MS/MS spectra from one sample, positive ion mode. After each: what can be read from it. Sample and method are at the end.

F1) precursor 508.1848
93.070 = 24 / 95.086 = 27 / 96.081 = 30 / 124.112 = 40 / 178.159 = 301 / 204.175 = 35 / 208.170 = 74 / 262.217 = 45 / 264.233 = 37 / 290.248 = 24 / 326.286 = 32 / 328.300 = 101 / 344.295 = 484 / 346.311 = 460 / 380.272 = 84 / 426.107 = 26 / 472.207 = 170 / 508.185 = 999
Losses from the precursor: HCl to 472.207. Small ions: 124.112 C8H14N+, 96.081 C6H10N+, 95.086 C7H11+. RT 9.8 min.

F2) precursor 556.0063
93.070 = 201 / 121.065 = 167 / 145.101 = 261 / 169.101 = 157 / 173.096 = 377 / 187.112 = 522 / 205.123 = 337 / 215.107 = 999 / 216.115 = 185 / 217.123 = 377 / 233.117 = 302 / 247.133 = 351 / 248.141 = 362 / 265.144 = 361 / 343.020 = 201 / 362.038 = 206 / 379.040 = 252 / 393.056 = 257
Small ions: 169.101 C13H13+, 145.101 C11H13+, 121.065 C8H9O+, 93.070 C7H9+. RT 9.6 min.

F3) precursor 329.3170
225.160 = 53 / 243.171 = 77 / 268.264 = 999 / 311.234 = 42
Best ion formula, uncertain: C19H41N2O2+. Estimated probability 0.80. RT 9.7 min.
Structure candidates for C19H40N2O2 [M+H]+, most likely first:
N,N-dimethyl-3-(tetradecanoylamino)propan-1-amine oxide, CCCCCCCCCCCCCC(=O)NCCC[N+](C)(C)[O-]: 11%
something else: 89%
Assigned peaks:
m/z 268.264 C17H34NO+

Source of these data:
Source given for the study: environmental samples
Acquired on: Q Exactive
Preparation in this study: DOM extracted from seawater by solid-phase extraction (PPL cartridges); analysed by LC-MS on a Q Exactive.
Extract: solid-phase extraction (PPL)
Material: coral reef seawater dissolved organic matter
Setting: coral reef
Method: Q Exactive LC-MS
Study: DOM - Curacao Coral Reef
MassIVE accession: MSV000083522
